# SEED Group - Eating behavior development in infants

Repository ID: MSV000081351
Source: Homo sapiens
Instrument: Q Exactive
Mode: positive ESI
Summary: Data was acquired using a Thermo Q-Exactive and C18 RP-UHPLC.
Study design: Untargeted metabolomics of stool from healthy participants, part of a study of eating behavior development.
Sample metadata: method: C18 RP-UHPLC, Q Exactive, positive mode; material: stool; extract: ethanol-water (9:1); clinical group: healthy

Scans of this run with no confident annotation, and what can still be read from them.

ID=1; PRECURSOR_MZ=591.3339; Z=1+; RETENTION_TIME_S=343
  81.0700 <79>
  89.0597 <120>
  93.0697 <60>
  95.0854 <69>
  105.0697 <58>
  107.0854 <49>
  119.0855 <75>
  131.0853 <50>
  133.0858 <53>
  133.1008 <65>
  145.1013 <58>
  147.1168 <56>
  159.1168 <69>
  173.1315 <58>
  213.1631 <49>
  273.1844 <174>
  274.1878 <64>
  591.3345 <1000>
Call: Likely formula C27H52O12 ([M+Na]+, ion C27H52NaO12+). This ion alone may not settle the call. Estimated probability 0.86.
Peak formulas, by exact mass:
81.0700 C6H9+
89.0597 C4H9O2+
93.0697 C7H9+
95.0854 C7H11+
105.0697 C8H9+
107.0854 C8H11+
119.0855 C9H11+
131.0853 C10H11+
145.1013 C11H13+
147.1168 C11H15+
159.1168 C12H15+
173.1315 C13H17+
213.1631 C16H21+
273.1844 C18H25O2+
591.3345 C27H52NaO12+ precursor

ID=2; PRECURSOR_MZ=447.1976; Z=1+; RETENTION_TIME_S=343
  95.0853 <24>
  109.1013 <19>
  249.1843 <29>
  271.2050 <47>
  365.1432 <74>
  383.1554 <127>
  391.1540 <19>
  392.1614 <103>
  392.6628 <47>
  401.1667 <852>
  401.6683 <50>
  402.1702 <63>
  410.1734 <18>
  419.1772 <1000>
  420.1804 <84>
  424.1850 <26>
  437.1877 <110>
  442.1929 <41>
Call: Tentative formulas, best first: C19H31N2O10+, score 0.08. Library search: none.

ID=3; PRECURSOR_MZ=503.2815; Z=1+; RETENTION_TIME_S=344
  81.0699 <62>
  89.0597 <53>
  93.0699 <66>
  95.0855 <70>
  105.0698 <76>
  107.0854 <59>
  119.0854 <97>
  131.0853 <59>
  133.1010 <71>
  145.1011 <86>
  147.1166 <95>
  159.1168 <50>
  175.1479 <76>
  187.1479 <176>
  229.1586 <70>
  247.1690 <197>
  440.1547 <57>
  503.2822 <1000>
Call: Likely formula C23H44O10 ([M+Na]+, ion C23H44NaO10+). This ion alone may not settle the call. Estimated probability 0.86.
Peak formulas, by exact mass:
81.0699 C6H9+
89.0597 C4H9O2+
93.0699 C7H9+
95.0855 C7H11+
105.0698 C8H9+
107.0854 C8H11+
119.0854 C9H11+
131.0853 C10H11+
145.1011 C11H13+
147.1166 C11H15+
159.1168 C12H15+
175.1479 C13H19+
187.1479 C14H19+
229.1586 C16H21O+
247.1690 C16H23O2+
503.2822 C23H44NaO10+ precursor

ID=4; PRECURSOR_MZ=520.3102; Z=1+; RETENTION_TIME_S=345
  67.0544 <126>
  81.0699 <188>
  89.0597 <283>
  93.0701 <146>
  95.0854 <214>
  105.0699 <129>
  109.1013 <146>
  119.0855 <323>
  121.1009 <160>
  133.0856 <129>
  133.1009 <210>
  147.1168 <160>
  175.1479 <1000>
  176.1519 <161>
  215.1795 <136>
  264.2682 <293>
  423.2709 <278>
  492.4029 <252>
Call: Best ion formula, uncertain: C23H47NNaO10+. This ion alone may not settle the call. Estimated probability 0.76.
Peak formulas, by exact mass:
67.0544 C5H7+
81.0699 C6H9+
89.0597 C4H9O2+
93.0701 C7H9+
95.0854 C7H11+
105.0699 C8H9+
109.1013 C8H13+
119.0855 C9H11+
121.1009 C9H13+
147.1168 C11H15+
175.1479 C13H19+
215.1795 C16H23+
264.2682 C18H34N+

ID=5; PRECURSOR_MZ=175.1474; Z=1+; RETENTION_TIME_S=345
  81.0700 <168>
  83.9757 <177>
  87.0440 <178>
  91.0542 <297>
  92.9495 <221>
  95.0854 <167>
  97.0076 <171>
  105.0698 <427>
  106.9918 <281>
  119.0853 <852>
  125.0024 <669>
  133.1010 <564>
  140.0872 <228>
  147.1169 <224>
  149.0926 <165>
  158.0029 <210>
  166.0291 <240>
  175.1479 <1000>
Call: Neutral losses: C2H4 to 147.1169, C4H8 to 119.0853. By mass alone: 147.1169 C11H15+, 119.0853 C9H11+, 105.0698 C8H9+, 95.0854 C7H11+, 91.0542 C7H7+, 81.0700 C6H9+. No confident formula. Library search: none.

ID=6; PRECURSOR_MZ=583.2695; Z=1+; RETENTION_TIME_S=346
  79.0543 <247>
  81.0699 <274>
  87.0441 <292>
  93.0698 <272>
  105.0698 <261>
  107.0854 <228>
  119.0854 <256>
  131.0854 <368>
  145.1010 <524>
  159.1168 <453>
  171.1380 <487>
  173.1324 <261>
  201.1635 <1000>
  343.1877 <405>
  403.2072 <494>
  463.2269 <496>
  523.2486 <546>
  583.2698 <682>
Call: Best ion formula, uncertain: C27H44NaO12+. This ion alone may not settle the call. Estimated probability 0.69.
Peak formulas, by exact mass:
79.0543 C6H7+
81.0699 C6H9+
87.0441 C4H7O2+
93.0698 C7H9+
105.0698 C8H9+
107.0854 C8H11+
119.0854 C9H11+
131.0854 C10H11+
145.1010 C11H13+
159.1168 C12H15+
171.1380 C10H19O2+
173.1324 C13H17+
201.1635 C15H21+
343.1877 C19H28NaO4+
403.2072 C21H32NaO6+
523.2486 C25H40NaO10+ (loss of C2H4O2)
583.2698 C27H44NaO12+ precursor

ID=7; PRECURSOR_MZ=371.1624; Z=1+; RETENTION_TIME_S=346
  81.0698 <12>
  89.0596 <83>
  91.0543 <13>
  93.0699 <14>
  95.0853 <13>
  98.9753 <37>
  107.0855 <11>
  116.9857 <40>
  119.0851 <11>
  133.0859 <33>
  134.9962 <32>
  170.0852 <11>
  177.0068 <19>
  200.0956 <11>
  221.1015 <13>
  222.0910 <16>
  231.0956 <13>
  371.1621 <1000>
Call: By mass alone: 119.0851 C9H11+, 107.0855 C8H11+, 95.0853 C7H11+, 93.0699 C7H9+, 91.0543 C7H7+, 89.0596 C4H9O2+, 81.0698 C6H9+. No confident formula. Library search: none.

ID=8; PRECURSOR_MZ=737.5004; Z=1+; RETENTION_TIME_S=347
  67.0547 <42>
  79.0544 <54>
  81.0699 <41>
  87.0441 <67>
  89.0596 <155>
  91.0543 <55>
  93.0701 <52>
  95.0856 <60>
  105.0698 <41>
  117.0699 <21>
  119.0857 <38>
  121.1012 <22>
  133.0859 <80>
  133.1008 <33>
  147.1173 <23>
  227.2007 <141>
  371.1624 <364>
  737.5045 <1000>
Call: Best ion formula, uncertain: C36H74NaO13+. Likely class: Organooxygen compounds. This ion alone may not settle the call. Estimated probability 0.88.
Peak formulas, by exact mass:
67.0547 C5H7+
79.0544 C6H7+
81.0699 C6H9+
87.0441 C4H7O2+
89.0596 C4H9O2+
91.0543 C7H7+
93.0701 C7H9+
95.0856 C7H11+
105.0698 C8H9+
117.0699 C9H9+
119.0857 C9H11+
121.1012 C9H13+
147.1173 C11H15+
227.2007 C14H27O2+
737.5045 C36H74NaO13+ precursor

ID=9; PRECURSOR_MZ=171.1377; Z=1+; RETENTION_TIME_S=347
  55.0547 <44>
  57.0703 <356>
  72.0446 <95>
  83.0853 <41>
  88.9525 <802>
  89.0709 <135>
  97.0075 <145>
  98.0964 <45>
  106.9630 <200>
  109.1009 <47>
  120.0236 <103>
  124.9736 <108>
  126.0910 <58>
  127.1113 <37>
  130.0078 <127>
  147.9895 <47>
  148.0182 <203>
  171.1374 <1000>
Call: Ion formula C10H19O2+; adduct and structure open. Much of the strong signal is not assigned to this ion.

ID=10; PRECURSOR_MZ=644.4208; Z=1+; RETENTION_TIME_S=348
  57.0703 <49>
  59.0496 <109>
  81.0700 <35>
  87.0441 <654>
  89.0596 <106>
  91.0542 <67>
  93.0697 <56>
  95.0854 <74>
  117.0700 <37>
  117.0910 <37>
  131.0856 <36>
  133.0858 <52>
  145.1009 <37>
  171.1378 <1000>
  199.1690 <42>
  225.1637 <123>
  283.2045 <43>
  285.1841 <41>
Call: Best ion formula, uncertain: C30H62NO13+. Estimated probability 0.59.
Structure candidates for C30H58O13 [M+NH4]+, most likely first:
CCCCCCCC(=O)OCCOCCOCCOCCOCCOCCOCCOCCOCCOCCC(=O)OC: 0.21
CCCCCCCC(=O)OCCOCCOCCOCCOCCOCCOCCOCCOCCOCCOC(C)=O: 0.07
CCCCC(CC)C(=O)OCCOCCOCCOCCOCCOCCOCCOCCOCCOCCC(=O)OC: 0.07
CCCCC(CC)C(=O)OCCOCCOCCOCCOCCOCCOCCOCCOCCOCCOC(C)=O: 0.03
not listed: 0.62
Peak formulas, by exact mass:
57.0703 C4H9+
59.0496 C3H7O+
87.0441 C4H7O2+
89.0596 C4H9O2+
91.0542 C7H7+
93.0697 C7H9+
95.0854 C7H11+
171.1378 C10H19O2+
199.1690 C12H23O2+
225.1637 C17H21+
283.2045 C20H27O+
285.1841 C19H25O2+

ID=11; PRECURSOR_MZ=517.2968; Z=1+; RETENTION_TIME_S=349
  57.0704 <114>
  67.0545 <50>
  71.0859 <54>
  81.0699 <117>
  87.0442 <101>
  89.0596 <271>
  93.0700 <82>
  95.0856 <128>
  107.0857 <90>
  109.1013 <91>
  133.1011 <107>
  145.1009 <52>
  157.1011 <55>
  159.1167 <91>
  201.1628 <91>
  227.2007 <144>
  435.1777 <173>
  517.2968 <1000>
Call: Likely formula C24H46O10 ([M+Na]+, ion C24H46NaO10+). This ion alone may not settle the call. Estimated probability 0.80.
Peak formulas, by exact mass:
57.0704 C4H9+
67.0545 C5H7+
71.0859 C5H11+
81.0699 C6H9+
87.0442 C4H7O2+
89.0596 C4H9O2+
93.0700 C7H9+
95.0856 C7H11+
107.0857 C8H11+
109.1013 C8H13+
145.1009 C11H13+
157.1011 C12H13+
159.1167 C12H15+
201.1628 C15H21+
227.2007 C14H27O2+
517.2968 C24H46NaO10+ precursor

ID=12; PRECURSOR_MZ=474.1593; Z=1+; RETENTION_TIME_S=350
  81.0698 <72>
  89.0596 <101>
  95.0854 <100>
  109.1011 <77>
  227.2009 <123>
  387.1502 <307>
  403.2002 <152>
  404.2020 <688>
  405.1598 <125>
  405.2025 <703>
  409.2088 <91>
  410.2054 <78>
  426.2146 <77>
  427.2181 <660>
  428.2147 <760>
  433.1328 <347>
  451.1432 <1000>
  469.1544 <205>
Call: By mass alone: 109.1011 C8H13+, 95.0854 C7H11+, 89.0596 C4H9O2+, 81.0698 C6H9+. No confident formula. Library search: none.

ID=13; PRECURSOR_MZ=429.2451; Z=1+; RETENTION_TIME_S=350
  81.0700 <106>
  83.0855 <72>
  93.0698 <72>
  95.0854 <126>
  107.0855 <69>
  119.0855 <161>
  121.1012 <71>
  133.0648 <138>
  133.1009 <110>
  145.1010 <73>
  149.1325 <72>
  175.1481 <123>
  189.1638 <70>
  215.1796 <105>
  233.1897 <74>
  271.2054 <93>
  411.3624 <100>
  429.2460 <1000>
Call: Tentatively CCCCCCCCCC(=O)OCCOCCOCCOCCOCC(=O)O (C20H38O8, [M+Na]+). This scan alone may not settle the call. Estimated probability 0.63.
Structure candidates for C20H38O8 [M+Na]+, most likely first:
CCCCCCCCCC(=O)OCCOCCOCCOCCOCC(=O)O: 0.63
not listed: 0.37
Peak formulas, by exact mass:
81.0700 C6H9+
83.0855 C6H11+
93.0698 C7H9+
95.0854 C7H11+
107.0855 C8H11+
119.0855 C9H11+
121.1012 C9H13+
133.0648 C9H9O+
145.1010 C11H13+
149.1325 C11H17+
175.1481 C13H19+
189.1638 C14H21+
215.1796 C16H23+
233.1897 C16H25O+
271.2054 C19H27O+
429.2460 C20H38NaO8+ precursor

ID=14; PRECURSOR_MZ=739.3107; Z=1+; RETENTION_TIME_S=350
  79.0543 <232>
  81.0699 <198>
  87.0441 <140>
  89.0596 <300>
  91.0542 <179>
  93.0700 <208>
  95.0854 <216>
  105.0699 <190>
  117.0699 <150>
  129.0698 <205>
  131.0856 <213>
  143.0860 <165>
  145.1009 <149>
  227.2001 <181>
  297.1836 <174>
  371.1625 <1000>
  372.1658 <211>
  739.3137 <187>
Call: By mass alone: 145.1009 C11H13+, 143.0860 C11H11+, 131.0856 C10H11+, 129.0698 C10H9+, 117.0699 C9H9+, 105.0699 C8H9+, 95.0854 C7H11+, 93.0700 C7H9+, 91.0542 C7H7+, 89.0596 C4H9O2+, 87.0441 C4H7O2+, 81.0699 C6H9+, 79.0543 C6H7+. Tentative formulas, best first: C31H51N2O18+, score 0.25. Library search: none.

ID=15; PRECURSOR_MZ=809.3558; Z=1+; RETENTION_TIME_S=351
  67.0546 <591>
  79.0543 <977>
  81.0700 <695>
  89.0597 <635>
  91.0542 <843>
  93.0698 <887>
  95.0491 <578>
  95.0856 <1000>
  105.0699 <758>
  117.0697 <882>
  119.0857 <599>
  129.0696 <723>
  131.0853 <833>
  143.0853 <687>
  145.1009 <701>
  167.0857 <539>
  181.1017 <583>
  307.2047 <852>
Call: By mass alone: 145.1009 C11H13+, 143.0853 C11H11+, 131.0853 C10H11+, 129.0696 C10H9+, 119.0857 C9H11+, 117.0697 C9H9+, 105.0699 C8H9+, 95.0856 C7H11+, 95.0491 C6H7O+, 93.0698 C7H9+, 91.0542 C7H7+, 89.0597 C4H9O2+, 81.0700 C6H9+, 79.0543 C6H7+, 67.0546 C5H7+. No confident formula. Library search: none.

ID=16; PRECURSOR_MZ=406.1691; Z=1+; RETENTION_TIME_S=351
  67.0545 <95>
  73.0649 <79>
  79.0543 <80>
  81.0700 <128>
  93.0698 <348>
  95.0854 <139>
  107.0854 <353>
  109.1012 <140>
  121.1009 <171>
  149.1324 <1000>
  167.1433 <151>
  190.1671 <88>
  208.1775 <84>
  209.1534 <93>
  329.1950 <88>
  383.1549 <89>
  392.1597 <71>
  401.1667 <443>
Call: By mass alone: 167.1433 C11H19O+, 149.1324 C11H17+, 121.1009 C9H13+, 109.1012 C8H13+, 107.0854 C8H11+, 95.0854 C7H11+, 93.0698 C7H9+, 81.0700 C6H9+, 79.0543 C6H7+, 73.0649 C4H9O+, 67.0545 C5H7+. No confident formula. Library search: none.

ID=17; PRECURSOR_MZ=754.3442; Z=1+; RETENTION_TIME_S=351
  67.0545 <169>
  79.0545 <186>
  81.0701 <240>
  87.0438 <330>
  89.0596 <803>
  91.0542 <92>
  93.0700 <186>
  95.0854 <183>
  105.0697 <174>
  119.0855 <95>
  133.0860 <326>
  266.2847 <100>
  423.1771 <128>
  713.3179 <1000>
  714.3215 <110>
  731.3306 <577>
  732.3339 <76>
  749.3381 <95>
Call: By mass alone: 119.0855 C9H11+, 105.0697 C8H9+, 95.0854 C7H11+, 93.0700 C7H9+, 91.0542 C7H7+, 89.0596 C4H9O2+, 87.0438 C4H7O2+, 81.0701 C6H9+, 79.0545 C6H7+, 67.0545 C5H7+. No confident formula. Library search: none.

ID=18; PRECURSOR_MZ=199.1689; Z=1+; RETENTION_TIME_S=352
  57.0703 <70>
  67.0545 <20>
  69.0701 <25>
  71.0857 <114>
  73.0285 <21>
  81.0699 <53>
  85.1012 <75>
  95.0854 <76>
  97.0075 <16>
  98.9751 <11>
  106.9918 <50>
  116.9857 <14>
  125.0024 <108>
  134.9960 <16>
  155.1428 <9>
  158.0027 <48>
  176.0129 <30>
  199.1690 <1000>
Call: Best ion formula, uncertain: C12H23O2+. Estimated probability 0.83.
Peak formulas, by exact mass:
57.0703 C4H9+
67.0545 C5H7+
69.0701 C5H9+
71.0857 C5H11+
73.0285 C3H5O2+
81.0699 C6H9+
85.1012 C6H13+
95.0854 C7H11+
155.1428 C10H19O+ (loss of C2H4O)
199.1690 C12H23O2+ precursor

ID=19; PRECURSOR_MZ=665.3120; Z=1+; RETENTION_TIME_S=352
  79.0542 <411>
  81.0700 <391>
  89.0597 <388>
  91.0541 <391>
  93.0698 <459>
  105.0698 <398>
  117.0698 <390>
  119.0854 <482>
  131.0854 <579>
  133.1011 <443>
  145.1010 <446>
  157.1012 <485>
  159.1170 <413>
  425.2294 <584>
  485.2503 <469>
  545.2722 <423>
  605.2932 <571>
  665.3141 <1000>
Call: Likely formula C32H50O13 ([M+Na]+, ion C32H50NaO13+). This ion alone may not settle the call. Estimated probability 0.88.
Peak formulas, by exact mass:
79.0542 C6H7+
81.0700 C6H9+
89.0597 C4H9O2+
91.0541 C7H7+
93.0698 C7H9+
105.0698 C8H9+
117.0698 C9H9+
119.0854 C9H11+
131.0854 C10H11+
145.1010 C11H13+
157.1012 C12H13+
159.1170 C12H15+
425.2294 C24H34NaO5+
485.2503 C26H38NaO7+
605.2932 C30H46NaO11+ (loss of C2H4O2)
665.3141 C32H50NaO13+ precursor

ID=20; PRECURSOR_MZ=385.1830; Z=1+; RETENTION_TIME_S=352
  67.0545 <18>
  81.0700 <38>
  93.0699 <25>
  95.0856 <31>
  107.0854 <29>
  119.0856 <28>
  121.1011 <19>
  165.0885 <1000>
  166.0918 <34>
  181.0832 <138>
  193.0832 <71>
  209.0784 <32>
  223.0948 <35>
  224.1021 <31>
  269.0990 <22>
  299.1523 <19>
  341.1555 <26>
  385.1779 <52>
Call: Tentative formulas, best first: C17H30NaO8+, score 0.25. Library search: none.

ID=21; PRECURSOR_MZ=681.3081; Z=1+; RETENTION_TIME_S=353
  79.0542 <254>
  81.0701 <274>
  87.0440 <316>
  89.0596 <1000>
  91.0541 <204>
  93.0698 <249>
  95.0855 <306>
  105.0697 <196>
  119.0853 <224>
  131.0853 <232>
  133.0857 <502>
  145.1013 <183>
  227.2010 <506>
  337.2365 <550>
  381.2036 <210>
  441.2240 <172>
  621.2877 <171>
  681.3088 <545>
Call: Neutral losses: C2H4O2 to 621.2877. By mass alone: 145.1013 C11H13+, 131.0853 C10H11+, 119.0853 C9H11+, 105.0697 C8H9+, 95.0855 C7H11+, 93.0698 C7H9+, 91.0541 C7H7+, 89.0596 C4H9O2+, 87.0440 C4H7O2+, 81.0701 C6H9+, 79.0542 C6H7+. Tentative formulas, best first: C32H50NaO14+, score 0.26. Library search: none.

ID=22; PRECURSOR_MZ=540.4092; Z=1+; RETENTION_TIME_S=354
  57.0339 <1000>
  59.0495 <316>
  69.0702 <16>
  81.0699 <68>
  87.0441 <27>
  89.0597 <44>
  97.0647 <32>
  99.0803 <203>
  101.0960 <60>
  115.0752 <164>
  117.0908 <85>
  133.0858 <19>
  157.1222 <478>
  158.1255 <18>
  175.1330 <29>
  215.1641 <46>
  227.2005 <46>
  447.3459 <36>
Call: Likely formula C27H54O9 ([M+NH4]+, ion C27H58NO9+). Likely class: Organooxygen compounds. Estimated probability 0.89.
Structure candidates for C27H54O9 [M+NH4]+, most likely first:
C=CCOCC(C)OCC(C)OCC(C)OCC(C)OCC(C)OCC(C)OCC(C)OCC(C)O (in silico): 0.19
C=CCOC(C)COC(C)COC(C)COC(C)COC(C)COC(C)COC(C)COC(C)CO (in silico): 0.03
not listed: 0.78
Peak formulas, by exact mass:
57.0339 C3H5O+
59.0495 C3H7O+
81.0699 C6H9+
89.0597 C4H9O2+
99.0803 C6H11O+
101.0960 C6H13O+
115.0752 C6H11O2+
117.0908 C6H13O2+
157.1222 C9H17O2+
215.1641 C12H23O3+
227.2005 C14H27O2+

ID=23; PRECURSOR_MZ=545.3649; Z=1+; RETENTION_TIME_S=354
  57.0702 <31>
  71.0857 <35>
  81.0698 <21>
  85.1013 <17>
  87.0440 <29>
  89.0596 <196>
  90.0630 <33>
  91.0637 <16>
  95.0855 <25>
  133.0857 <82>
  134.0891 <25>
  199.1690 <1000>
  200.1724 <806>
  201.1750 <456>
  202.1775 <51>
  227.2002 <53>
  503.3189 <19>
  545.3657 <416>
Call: Best ion formula, uncertain: C27H54NaO9+.

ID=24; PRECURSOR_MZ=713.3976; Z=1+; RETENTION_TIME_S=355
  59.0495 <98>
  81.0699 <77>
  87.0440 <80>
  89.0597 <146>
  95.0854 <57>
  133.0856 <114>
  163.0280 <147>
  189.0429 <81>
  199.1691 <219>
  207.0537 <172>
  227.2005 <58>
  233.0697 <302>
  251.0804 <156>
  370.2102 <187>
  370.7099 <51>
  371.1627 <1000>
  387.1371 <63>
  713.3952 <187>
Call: By mass alone: 95.0854 C7H11+, 89.0597 C4H9O2+, 87.0440 C4H7O2+, 81.0699 C6H9+, 59.0495 C3H7O+. No confident formula. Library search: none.

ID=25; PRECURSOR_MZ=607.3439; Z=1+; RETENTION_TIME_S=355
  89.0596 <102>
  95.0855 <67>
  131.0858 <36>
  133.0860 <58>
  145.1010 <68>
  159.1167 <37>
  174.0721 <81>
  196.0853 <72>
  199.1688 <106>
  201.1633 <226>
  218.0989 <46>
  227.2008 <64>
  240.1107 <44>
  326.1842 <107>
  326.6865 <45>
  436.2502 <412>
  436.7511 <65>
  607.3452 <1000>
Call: Best ion formula, uncertain: C29H47N6O8+. This spectrum alone may not be enough to confirm it. Estimated probability 0.56.
Peak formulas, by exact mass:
95.0855 C7H11+
131.0858 C10H11+
145.1010 C11H13+
159.1167 C12H15+
199.1688 C12H23O2+
201.1633 C15H21+
227.2008 C14H27O2+
607.3452 C29H47N6O8+ precursor
